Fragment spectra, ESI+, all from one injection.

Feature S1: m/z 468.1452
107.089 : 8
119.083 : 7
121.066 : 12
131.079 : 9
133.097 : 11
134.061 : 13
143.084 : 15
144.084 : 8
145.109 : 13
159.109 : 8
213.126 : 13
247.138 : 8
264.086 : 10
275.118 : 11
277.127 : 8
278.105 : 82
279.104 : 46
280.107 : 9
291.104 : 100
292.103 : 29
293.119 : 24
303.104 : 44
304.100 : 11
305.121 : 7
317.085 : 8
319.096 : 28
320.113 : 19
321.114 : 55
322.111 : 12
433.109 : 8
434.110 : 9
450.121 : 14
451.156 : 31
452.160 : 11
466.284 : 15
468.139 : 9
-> Tentative formulas, best first: C20H26N3O8S+ (score 0.10, explains 84%). RT = 214 s

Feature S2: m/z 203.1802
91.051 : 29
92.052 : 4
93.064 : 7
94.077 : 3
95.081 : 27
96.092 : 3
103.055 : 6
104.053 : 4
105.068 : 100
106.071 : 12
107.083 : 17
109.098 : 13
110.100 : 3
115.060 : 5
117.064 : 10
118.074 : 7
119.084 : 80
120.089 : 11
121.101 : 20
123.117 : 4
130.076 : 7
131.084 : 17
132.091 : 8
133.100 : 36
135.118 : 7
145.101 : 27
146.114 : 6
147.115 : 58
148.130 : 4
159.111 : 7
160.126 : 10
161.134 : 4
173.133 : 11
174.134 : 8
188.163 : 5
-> Ion formula C15H23+; adduct and structure open. This scan alone may not settle the call. Some main peaks are unassigned, so the spectrum may be mixed. RT = 215 s

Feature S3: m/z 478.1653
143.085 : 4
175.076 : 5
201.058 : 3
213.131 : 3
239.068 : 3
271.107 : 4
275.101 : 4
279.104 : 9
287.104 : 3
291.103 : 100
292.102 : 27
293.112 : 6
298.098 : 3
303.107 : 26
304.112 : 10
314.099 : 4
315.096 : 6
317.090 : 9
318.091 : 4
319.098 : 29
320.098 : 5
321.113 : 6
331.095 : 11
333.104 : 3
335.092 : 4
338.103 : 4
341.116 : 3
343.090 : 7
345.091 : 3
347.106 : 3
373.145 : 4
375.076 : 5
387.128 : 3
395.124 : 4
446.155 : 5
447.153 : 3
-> Tentative formulas, best first: C18H28N3O12+ (score 0.16, explains 100%). RT = 223 s

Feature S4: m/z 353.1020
147.077 : 6
160.062 : 2
175.074 : 14 [C11H11O2+]
179.035 : 35 [C9H7O4+]
180.044 : 3
200.055 : 2
261.088 : 2
263.103 : 3
265.081 : 2
272.119 : 2
273.084 : 2
275.095 : 5
276.077 : 9
277.095 : 2
289.089 : 4 [C19H13O3+]
290.104 : 2
291.101 : 22 [C19H15O3+]
292.089 : 3
293.083 : 4 [C18H13O4+]
294.088 : 2
300.081 : 3
303.076 : 3
304.079 : 3
305.115 : 5
307.101 : 4
311.099 : 4
315.099 : 3
317.088 : 7
318.098 : 3
319.086 : 6
320.068 : 93
321.073 : 19
322.077 : 4
335.092 : 100 [C20H15O5+]
336.093 : 21
337.107 : 3
-> Tentative composition C20H17O6+. This ion alone may not settle the call. RT = 224 s

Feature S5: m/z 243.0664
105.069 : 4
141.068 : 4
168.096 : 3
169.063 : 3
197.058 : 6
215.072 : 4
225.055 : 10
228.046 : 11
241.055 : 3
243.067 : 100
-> Ion C14H11O4+, likely [M+H]+ of C14H10O4; structure open. RT = 225 s

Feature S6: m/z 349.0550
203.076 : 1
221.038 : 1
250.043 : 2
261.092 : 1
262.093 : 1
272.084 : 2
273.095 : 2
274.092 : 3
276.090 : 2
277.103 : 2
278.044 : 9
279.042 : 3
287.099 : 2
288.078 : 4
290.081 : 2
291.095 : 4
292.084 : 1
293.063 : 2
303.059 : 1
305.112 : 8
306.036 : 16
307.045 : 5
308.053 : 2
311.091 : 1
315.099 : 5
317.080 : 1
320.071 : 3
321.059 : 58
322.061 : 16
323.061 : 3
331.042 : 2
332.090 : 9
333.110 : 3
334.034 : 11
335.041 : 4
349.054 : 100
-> Losses from the precursor: CO to 321.059. Tentative formulas, best first: C10H14N4O8P+ (score 0.35, explains 50%). RT = 227 s

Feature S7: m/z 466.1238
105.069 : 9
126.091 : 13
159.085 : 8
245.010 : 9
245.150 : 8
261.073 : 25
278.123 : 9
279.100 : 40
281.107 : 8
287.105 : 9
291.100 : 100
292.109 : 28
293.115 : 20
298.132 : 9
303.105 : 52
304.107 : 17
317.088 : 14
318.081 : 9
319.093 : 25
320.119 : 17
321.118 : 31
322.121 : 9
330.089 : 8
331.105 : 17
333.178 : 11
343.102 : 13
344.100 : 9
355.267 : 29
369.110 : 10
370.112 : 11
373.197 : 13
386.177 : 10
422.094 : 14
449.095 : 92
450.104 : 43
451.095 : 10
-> Losses from the precursor: NH3 to 449.095. Tentative formulas, best first: C16H25N3O11P+ (score 0.29, explains 91%); C27H20N3O3S+ (score 0.15, explains 91%). RT = 229 s

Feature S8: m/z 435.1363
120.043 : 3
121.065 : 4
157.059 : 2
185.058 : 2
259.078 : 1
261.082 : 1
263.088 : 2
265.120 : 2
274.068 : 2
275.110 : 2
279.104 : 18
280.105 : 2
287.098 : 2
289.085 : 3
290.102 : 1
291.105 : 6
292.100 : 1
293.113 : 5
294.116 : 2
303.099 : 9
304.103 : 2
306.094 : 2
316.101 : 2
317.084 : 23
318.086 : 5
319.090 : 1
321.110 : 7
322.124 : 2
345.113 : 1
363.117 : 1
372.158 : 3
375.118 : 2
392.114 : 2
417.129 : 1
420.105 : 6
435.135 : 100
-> Tentative formulas, best first: C19H23N4O6S+ (score 0.41, explains 100%). RT = 234 s

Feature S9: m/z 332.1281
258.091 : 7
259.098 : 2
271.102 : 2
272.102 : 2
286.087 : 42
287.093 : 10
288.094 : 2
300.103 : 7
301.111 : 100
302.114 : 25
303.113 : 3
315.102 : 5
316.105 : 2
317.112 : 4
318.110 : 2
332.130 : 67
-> Probably not a sample metabolite as such: iron adduct ion, FeC14H28O5+. RT = 238 s

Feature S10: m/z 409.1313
95.041 : 4
145.065 : 7 [C10H9O+]
146.062 : 5
173.057 : 7
175.079 : 4
232.083 : 5
259.070 : 4
261.093 : 4
274.072 : 5
275.107 : 9 [C19H15O2+]
276.109 : 6
279.100 : 18 [C18H15O3+]
289.083 : 5 [C19H13O3+]
290.107 : 4
291.104 : 47 [C19H15O3+]
292.108 : 10
293.112 : 7
294.215 : 4
299.112 : 4
303.103 : 100 [C20H15O3+]
304.104 : 16
313.127 : 4
314.096 : 7
315.099 : 6 [C21H15O3+]
316.077 : 9
317.084 : 85 [C20H13O4+]
318.088 : 8
320.100 : 4
321.116 : 10
327.086 : 4
329.118 : 8 [C22H17O3+]
331.104 : 8
347.126 : 18 [C22H19O4+]
391.122 : 11 [C23H19O6+]
407.276 : 4
409.129 : 4 [precursor]
-> Tentative composition C23H21O7+. This scan alone may not settle the call. RT = 240 s

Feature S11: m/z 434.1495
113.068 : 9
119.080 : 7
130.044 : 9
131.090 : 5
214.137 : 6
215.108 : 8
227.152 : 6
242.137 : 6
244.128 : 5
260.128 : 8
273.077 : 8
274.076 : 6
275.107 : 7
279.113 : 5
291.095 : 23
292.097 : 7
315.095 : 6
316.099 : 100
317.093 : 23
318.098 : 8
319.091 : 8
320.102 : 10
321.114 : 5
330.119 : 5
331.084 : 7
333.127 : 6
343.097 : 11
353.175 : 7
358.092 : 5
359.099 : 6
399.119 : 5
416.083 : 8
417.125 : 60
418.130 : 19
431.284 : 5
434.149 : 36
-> Tentative formulas, best first: C20H25N3O6P+ (score 0.45, explains 88%); C21H25ClN3O5+ (score 0.25, explains 88%); C25H21N3NaO3+ (score 0.12, explains 89%). RT = 240 s

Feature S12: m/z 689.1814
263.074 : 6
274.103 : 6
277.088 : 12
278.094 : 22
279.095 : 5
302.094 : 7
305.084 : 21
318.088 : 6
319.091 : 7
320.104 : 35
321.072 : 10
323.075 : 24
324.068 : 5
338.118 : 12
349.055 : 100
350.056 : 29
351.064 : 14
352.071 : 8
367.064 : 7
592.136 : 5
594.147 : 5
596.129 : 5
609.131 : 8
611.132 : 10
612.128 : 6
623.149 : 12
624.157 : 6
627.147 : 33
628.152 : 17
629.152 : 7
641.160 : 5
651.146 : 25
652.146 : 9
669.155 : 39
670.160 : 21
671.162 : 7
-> Tentative formulas, best first: C25H37O22+ (score 0.14, explains 100%). RT = 241 s

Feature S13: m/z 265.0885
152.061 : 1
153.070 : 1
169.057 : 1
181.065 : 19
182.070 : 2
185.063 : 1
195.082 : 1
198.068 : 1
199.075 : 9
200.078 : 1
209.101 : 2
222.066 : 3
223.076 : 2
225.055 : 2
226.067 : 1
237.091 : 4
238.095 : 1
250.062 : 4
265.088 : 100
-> Probably not a sample metabolite as such: calcium adduct ion, CaC11H17N2O3+. RT = 242 s

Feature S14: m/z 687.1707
270.073 : 11
274.098 : 11
278.095 : 27
291.100 : 31 [C19H15O3+]
292.096 : 16
301.094 : 11
303.114 : 13
305.079 : 11 [C19H13O4+]
316.095 : 33
319.098 : 19
320.106 : 27
321.109 : 17 [C20H17O4+]
324.053 : 12
335.089 : 23
338.115 : 13
345.103 : 12
349.055 : 81
351.070 : 12
367.075 : 17
528.257 : 12
552.100 : 11
570.122 : 17
571.113 : 15
595.135 : 14
607.165 : 13
609.145 : 32
623.143 : 25 [C35H27O9S+]
624.167 : 19
627.148 : 100 [C38H27O7S+]
628.149 : 28
629.152 : 18
641.165 : 15 [C39H29O7S+]
651.149 : 46 [C40H27O7S+]
652.154 : 39
669.157 : 27 [C40H29O8S+]
670.162 : 29
-> Ion C40H31O9S+, likely [M+H]+ of C40H30O9S; structure open. This scan alone may not settle the call. RT = 244 s.
Possible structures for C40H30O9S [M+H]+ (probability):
  Thioangucycline E, COc1cccc2c1C(=O)c1c(Sc3cc4c(c5c3C(O)c3c(OC)cccc3C5=O)C(=O)CC(C)(O)C4)cc3cc(C)cc(O)c3c1C2=O 30%
  other 70%

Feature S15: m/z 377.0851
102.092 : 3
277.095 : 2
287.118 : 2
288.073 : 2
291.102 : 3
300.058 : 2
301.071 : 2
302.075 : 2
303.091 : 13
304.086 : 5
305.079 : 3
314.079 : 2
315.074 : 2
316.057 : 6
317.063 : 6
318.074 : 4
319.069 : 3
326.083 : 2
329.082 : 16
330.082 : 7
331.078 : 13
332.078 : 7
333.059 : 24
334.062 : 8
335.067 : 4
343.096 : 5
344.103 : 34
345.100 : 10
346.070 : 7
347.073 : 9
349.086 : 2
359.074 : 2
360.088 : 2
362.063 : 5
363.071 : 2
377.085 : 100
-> Losses from the precursor: CH2O to 347.073, CH2O2 to 331.078, CH4S to 329.082, C2H4O2 to 317.063. Tentative formulas, best first: C14H21N2O6S2+ (score 0.17, explains 87%). RT = 258 s

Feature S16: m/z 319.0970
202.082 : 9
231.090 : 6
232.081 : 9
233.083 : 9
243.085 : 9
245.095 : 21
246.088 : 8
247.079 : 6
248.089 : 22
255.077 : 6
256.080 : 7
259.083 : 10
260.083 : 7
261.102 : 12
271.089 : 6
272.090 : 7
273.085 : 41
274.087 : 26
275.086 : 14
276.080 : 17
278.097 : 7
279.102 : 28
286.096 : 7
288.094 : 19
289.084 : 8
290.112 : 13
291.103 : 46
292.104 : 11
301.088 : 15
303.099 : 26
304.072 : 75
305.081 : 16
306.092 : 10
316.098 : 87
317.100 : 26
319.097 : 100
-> Ion formula C20H15O4+; adduct and structure open. This scan alone may not settle the call. RT = 259 s

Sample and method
Organism or sample type: Streptomyces sp. QL37
MS platform: microTOF LC
Preparation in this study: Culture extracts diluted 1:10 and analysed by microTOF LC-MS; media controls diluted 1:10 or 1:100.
Medium: R5 medium
Genotype: knockout of lugOIV
Data set: Streptomyces species QL37 standards
MassIVE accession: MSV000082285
